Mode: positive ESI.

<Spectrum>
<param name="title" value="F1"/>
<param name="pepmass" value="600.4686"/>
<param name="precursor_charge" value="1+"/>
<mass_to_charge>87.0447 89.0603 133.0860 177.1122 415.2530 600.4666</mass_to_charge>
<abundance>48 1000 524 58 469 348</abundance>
<assignment>"C4H7O2+" "C4H9O2+" "C6H13O3+" "C8H17O4+" "" "C30H66NO10+ precursor"</assignment>
</Spectrum>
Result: Likely Polidocanol, CCCCCCCCCCCCOCCOCCOCCOCCOCCOCCOCCOCCOCCO or a close isomer (C30H62O10, [M+NH4]+). Class: Organooxygen compounds. Retention time: 322 s.
Candidates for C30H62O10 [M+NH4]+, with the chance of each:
- Polidocanol, CCCCCCCCCCCCOCCOCCOCCOCCOCCOCCOCCOCCOCCO (0.85)
- something else (0.15)

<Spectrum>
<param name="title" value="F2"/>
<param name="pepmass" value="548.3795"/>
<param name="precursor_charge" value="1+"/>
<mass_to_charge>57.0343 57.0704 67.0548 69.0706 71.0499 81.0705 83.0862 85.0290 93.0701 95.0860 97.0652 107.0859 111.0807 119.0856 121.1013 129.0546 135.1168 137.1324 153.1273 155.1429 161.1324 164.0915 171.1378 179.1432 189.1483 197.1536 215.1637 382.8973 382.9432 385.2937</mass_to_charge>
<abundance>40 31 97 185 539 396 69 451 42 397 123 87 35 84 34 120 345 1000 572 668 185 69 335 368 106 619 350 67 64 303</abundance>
<assignment>"C3H5O+" "" "C5H7+" "C5H9+" "C4H7O+" "C6H9+" "C6H11+" "C4H5O2+" "C7H9+" "C7H11+" "C6H9O+" "C8H11+" "" "C9H11+" "" "C6H9O3+" "C10H15+" "C10H17+" "C10H17O+" "C10H19O+" "C12H17+" "C6H14NO4+" "C10H19O2+" "C12H19O+" "C10H21O3+" "C12H21O2+" "" "" "" ""</assignment>
</Spectrum>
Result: C28H54NO9+; most likely C28H50O9 as [M+NH4]+. No structure assigned. Retention time: 324 s.
Candidates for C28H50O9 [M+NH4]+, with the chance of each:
- CCCCCCC=CCC(CC(=O)OC(CCCCCCC)CC(=O)O)OC1OC(C)C(O)C(O)C1O (0.29)
- CCCCCCC=CCC(CC(=O)O)OC(=O)CC(CCCCCCC)OC1OC(C)C(O)C(O)C1O (in silico) (0.04)
- something else (0.67)

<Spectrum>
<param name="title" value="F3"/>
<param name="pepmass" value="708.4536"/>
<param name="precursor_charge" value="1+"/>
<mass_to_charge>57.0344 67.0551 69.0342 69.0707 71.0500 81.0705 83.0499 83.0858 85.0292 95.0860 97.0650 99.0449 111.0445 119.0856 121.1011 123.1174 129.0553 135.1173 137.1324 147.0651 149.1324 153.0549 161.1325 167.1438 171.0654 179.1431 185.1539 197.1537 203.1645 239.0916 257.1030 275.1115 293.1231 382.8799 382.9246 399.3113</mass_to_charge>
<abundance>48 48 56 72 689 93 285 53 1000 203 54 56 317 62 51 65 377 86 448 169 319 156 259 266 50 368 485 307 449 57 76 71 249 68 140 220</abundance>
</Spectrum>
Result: By mass alone: 167.1438 C11H19O+, 161.1325 C12H17+, 153.0549 C8H9O3+, 149.1324 C11H17+, 137.1324 C10H17+, 135.1173 C10H15+, 129.0553 C6H9O3+, 123.1174 C9H15+, 121.1011 C9H13+, 119.0856 C9H11+, 111.0445 C6H7O2+, 99.0449 C5H7O2+, 97.0650 C6H9O+, 95.0860 C7H11+, 85.0292 C4H5O2+, 83.0858 C6H11+, 83.0499 C5H7O+, 81.0705 C6H9+, 69.0707 C5H9+, 69.0342 C4H5O+. Retention time: 326 s.

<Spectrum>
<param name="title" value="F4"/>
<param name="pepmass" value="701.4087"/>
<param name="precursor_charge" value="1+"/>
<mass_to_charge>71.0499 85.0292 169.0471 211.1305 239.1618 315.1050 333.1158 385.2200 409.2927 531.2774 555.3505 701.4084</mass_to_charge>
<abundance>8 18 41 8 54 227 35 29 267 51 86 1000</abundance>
<assignment>"" "C4H5O2+" "C6H10NaO4+" "" "C12H24NaO3+" "C12H20NaO8+" "C12H22NaO9+" "C18H34NaO7+" "C22H42NaO5+" "C24H44NaO11+" "C28H52NaO9+" "C34H62NaO13+ precursor"</assignment>
</Spectrum>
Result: Tentatively CCCCCCCCCC(CC(=O)O)OC(=O)CC(CCCCCCC)OC1OC(C)C(O)C(O)C1OC1OC(C)C(O)C(O)C1O or a related isomer (C34H62O13, [M+Na]+). Retention time: 327 s.
Candidates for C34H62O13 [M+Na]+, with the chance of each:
- CCCCCCCCCC(CC(=O)O)OC(=O)CC(CCCCCCC)OC1OC(C)C(O)C(O)C1OC1OC(C)C(O)C(O)C1O (0.38)
- something else (0.62)

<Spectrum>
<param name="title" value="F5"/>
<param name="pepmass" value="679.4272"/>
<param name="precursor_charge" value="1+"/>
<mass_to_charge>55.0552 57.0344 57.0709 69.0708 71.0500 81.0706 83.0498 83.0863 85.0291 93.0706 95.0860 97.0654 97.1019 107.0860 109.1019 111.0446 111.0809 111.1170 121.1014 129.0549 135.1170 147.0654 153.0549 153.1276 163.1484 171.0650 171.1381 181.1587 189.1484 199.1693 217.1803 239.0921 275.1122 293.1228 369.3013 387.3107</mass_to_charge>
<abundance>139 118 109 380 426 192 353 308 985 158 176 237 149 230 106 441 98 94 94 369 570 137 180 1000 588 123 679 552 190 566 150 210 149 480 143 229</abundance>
<assignment>"C4H7+" "C3H5O+" "C4H9+" "C5H9+" "C4H7O+" "C6H9+" "C5H7O+" "C6H11+" "C4H5O2+" "C7H9+" "C7H11+" "C6H9O+" "C7H13+" "C8H11+" "C8H13+" "C6H7O2+" "C7H11O+" "C8H15+" "C9H13+" "C6H9O3+" "C10H15+" "C6H11O4+" "C8H9O3+" "C10H17O+" "C12H19+" "C8H11O4+" "C10H19O2+" "C12H21O+" "C10H21O3+" "C12H23O2+" "C12H25O3+" "C12H15O5+" "" "C12H21O8+" "C22H41O4+" "C22H43O5+"</assignment>
</Spectrum>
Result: Tentatively CCCCCCCCCC(CC(=O)OC(CCCCCCC)CC(=O)O)OC1OC(C)C(O)C(O)C1OC1OC(C)C(O)C(O)C1O or a related isomer (C34H62O13, [M+H]+). Retention time: 328 s.
Candidates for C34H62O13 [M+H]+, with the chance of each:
- CCCCCCCCCC(CC(=O)OC(CCCCCCC)CC(=O)O)OC1OC(C)C(O)C(O)C1OC1OC(C)C(O)C(O)C1O (0.11)
- CCCCCCCCCC(CC(=O)O)OC(=O)CC(CCCCCCC)OC1OC(C)C(O)C(O)C1OC1OC(C)C(O)C(O)C1O (0.04)
- something else (0.85)

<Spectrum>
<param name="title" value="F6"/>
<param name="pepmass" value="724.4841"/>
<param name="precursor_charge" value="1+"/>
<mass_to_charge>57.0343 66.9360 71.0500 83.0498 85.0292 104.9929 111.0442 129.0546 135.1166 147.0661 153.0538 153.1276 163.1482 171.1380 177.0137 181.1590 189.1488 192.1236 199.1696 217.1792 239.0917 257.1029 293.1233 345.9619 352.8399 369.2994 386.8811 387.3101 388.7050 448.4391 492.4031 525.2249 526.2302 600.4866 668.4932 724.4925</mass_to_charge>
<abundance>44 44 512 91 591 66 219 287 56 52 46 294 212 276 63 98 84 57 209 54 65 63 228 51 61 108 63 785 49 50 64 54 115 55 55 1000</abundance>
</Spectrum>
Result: By mass alone: 163.1482 C12H19+, 153.1276 C10H17O+, 111.0442 C6H7O2+, 85.0292 C4H5O2+, 83.0498 C5H7O+, 57.0343 C3H5O+. Retention time: 328 s.

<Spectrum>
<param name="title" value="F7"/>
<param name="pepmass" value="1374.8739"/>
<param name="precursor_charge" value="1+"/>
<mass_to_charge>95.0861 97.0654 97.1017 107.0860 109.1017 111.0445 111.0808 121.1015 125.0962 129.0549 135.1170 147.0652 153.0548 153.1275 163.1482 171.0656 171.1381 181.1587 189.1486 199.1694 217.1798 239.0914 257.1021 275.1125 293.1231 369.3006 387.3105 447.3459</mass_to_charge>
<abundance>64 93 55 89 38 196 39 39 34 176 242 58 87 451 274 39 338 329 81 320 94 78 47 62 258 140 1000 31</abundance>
<assignment>"C7H11+" "C6H9O+" "C7H13+" "C8H11+" "" "C6H7O2+" "" "" "" "C6H9O3+" "C10H15+" "C6H11O4+" "C8H9O3+" "C10H17O+" "C12H19+" "" "C10H19O2+" "C12H21O+" "C10H21O3+" "C12H23O2+" "C12H25O3+" "C12H15O5+" "C12H17O6+" "C12H19O7+" "C12H21O8+" "C22H41O4+" "C22H43O5+" ""</assignment>
</Spectrum>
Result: Tentatively CCCCCCCCCC(CC(=O)OC(CCCCCCC)CC(=O)O)OC1OC(C)C(O)C(O)C1OC1OC(C)C(O)C(O)C1O or a related isomer (C34H62O13, [2M+NH4]+). This ion alone may not settle the call. Retention time: 328 s.

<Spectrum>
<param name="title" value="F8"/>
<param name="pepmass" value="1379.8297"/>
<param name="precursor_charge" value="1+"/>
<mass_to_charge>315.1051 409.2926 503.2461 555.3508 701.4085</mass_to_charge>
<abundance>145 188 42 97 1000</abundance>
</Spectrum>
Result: Ion formula C68H124NaO26+; adduct and structure open. This ion alone may not settle the call. Some main peaks are unassigned, so the spectrum may be mixed. Retention time: 328 s.

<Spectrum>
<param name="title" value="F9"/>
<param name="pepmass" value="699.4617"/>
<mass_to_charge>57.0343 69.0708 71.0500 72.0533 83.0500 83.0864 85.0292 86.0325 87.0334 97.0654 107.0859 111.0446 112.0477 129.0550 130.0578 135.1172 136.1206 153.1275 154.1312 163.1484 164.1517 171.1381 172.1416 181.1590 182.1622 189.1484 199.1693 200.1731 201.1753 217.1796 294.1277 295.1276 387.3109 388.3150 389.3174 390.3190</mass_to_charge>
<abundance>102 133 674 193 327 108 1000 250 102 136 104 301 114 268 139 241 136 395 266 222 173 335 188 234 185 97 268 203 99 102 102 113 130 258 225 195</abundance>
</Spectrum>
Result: By mass alone: 163.1484 C12H19+, 153.1275 C10H17O+, 135.1172 C10H15+, 129.0550 C6H9O3+, 111.0446 C6H7O2+, 107.0859 C8H11+, 97.0654 C6H9O+, 85.0292 C4H5O2+, 83.0864 C6H11+, 83.0500 C5H7O+. Retention time: 329 s.

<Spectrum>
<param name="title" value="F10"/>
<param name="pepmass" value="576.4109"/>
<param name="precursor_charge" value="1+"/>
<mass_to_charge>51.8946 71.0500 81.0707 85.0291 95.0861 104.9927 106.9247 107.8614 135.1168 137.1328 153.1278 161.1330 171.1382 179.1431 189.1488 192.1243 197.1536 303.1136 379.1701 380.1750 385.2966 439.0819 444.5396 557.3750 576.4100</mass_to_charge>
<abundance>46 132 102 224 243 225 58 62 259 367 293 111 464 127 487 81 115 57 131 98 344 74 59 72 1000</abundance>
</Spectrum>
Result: Ranked ion formulas (unconfirmed): C30H58NO9+ (score 0.58, explains 77%). Under C30H58NO9+: assigned ions: 385.2966 C22H41O5+, 197.1536 C12H21O2+, 192.1243 C8H18NO4+, 189.1488 C10H21O3+, 179.1431 C12H19O+, 171.1382 C10H19O2+, 161.1330 C12H17+, 153.1278 C10H17O+, 137.1328 C10H17+, 135.1168 C10H15+, 95.0861 C7H11+, 85.0291 C4H5O2+, 81.0707 C6H9+, 71.0500 C4H7O+. Retention time: 331 s.

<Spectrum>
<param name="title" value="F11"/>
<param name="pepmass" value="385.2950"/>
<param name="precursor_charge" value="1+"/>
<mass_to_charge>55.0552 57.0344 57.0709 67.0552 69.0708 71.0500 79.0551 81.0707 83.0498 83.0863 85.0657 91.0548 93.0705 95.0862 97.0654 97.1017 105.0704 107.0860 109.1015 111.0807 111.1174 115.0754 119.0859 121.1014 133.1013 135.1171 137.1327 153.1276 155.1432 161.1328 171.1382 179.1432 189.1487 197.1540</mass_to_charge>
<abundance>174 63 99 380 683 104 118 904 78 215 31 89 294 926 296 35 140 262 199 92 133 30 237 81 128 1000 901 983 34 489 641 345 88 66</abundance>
<assignment>"C4H7+" "C3H5O+" "C4H9+" "C5H7+" "C5H9+" "C4H7O+" "C6H7+" "C6H9+" "C5H7O+" "C6H11+" "" "C7H7+" "C7H9+" "C7H11+" "C6H9O+" "" "C8H9+" "C8H11+" "C8H13+" "C7H11O+" "C8H15+" "" "C9H11+" "C9H13+" "C10H13+" "C10H15+" "C10H17+" "C10H17O+" "" "C12H17+" "C10H19O2+" "C12H19O+" "C10H21O3+" "C12H21O2+"</assignment>
</Spectrum>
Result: Ion formula probably C22H41O5+. Retention time: 331 s.

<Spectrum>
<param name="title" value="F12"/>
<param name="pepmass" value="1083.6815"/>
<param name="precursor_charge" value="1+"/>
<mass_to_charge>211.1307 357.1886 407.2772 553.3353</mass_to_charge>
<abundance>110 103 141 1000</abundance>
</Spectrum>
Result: Ion formula C56H100NaO18+; adduct and structure open. This ion alone may not settle the call. Some main peaks are unassigned, so the spectrum may be mixed. Retention time: 332 s.

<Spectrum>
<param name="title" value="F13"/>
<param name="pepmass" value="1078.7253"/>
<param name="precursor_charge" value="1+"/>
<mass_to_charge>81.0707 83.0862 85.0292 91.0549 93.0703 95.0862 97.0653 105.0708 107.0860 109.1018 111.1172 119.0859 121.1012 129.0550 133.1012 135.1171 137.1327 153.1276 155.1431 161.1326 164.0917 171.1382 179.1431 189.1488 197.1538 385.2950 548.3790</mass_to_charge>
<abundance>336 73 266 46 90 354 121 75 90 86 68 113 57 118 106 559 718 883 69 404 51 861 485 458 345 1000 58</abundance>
<assignment>"C6H9+" "C6H11+" "C4H5O2+" "C7H7+" "C7H9+" "C7H11+" "C6H9O+" "C8H9+" "C8H11+" "C8H13+" "C8H15+" "C9H11+" "C9H13+" "C6H9O3+" "C10H13+" "C10H15+" "C10H17+" "C10H17O+" "C10H19O+" "C12H17+" "C6H14NO4+" "C10H19O2+" "C12H19O+" "C10H21O3+" "C12H21O2+" "C22H41O5+" ""</assignment>
</Spectrum>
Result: Tentatively CCCCC=CCC(CC(=O)OC(CCCCCCCCC)CC(=O)O)OC1OC(C)C(O)C(O)C1O or a related isomer (C28H50O9, [2M+NH4]+). Class: Fatty Acyls. This ion alone may not settle the call. Retention time: 332 s.

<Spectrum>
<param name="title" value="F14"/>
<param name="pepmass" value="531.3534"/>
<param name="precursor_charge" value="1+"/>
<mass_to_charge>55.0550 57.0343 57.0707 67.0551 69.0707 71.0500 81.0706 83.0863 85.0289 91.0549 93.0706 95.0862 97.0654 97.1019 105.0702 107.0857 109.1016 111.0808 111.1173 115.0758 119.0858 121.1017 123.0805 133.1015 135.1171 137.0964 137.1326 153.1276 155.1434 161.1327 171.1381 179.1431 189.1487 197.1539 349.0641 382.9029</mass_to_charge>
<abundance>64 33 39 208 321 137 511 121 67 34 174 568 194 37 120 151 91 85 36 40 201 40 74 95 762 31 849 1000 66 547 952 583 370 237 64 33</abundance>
<assignment>"C4H7+" "" "" "C5H7+" "C5H9+" "C4H7O+" "C6H9+" "C6H11+" "C4H5O2+" "" "C7H9+" "C7H11+" "C6H9O+" "" "C8H9+" "C8H11+" "C8H13+" "C7H11O+" "" "C6H11O2+" "C9H11+" "C9H13+" "C8H11O+" "C10H13+" "C10H15+" "" "C10H17+" "C10H17O+" "C10H19O+" "C12H17+" "C10H19O2+" "C12H19O+" "C10H21O3+" "C12H21O2+" "" ""</assignment>
</Spectrum>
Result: C28H51O9+; most likely C28H50O9 as [M+H]+. No structure assigned. Class: Fatty Acyls. Retention time: 332 s.
Candidates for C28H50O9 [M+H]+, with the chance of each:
- CCCCCCC=CCC(CC(=O)OC(CCCCCCC)CC(=O)O)OC1OC(C)C(O)C(O)C1O (0.30)
- CCCCCCC=CCC(CC(=O)O)OC(=O)CC(CCCCCCC)OC1OC(C)C(O)C(O)C1O (in silico) (0.05)
- something else (0.65)

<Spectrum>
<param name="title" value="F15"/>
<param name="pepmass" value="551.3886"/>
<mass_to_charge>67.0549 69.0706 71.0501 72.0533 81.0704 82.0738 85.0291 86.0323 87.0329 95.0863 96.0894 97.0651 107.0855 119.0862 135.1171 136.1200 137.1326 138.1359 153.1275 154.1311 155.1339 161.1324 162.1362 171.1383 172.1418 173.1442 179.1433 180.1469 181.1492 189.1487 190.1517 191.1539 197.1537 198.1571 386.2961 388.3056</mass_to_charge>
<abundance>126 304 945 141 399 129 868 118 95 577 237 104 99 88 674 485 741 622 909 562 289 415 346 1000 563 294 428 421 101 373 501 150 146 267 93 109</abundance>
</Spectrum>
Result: By mass alone: 171.1383 C10H19O2+, 161.1324 C12H17+, 153.1275 C10H17O+, 137.1326 C10H17+, 135.1171 C10H15+, 119.0862 C9H11+, 107.0855 C8H11+, 97.0651 C6H9O+, 95.0863 C7H11+, 85.0291 C4H5O2+, 81.0704 C6H9+, 69.0706 C5H9+, 67.0549 C5H7+. Retention time: 333 s.

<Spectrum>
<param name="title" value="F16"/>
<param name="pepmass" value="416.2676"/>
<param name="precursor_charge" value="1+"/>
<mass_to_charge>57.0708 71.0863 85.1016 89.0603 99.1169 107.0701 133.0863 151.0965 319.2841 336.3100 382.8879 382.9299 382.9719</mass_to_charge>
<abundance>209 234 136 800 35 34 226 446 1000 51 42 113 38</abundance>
<assignment>"C4H9+" "C5H11+" "C6H13+" "C4H9O2+" "" "" "C6H13O3+" "C6H15O4+" "C18H39O4+" "" "" "" ""</assignment>
</Spectrum>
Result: Tentatively 2-[2-(2-dodecoxyethoxy)ethoxy]ethyl hydrogen sulfate, CCCCCCCCCCCCOCCOCCOCCOS(=O)(=O)O or a related isomer (C18H38O7S, [M+NH4]+). Retention time: 336 s.
Candidates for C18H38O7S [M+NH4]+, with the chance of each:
- 2-[2-(2-dodecoxyethoxy)ethoxy]ethyl hydrogen sulfate, CCCCCCCCCCCCOCCOCCOCCOS(=O)(=O)O (0.67)
- something else (0.33)

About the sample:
Organism: Pseudomonas aeruginosa
Acquired on: Q Exactive Focus
Preparation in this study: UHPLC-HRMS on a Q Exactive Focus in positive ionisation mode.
Genotype: M1 mutant
Method: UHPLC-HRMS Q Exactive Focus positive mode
Strain: PA14
Data set: PA M1 PA14 dataset workshop material
Tags: workshop, pseudomonas aeruginosa
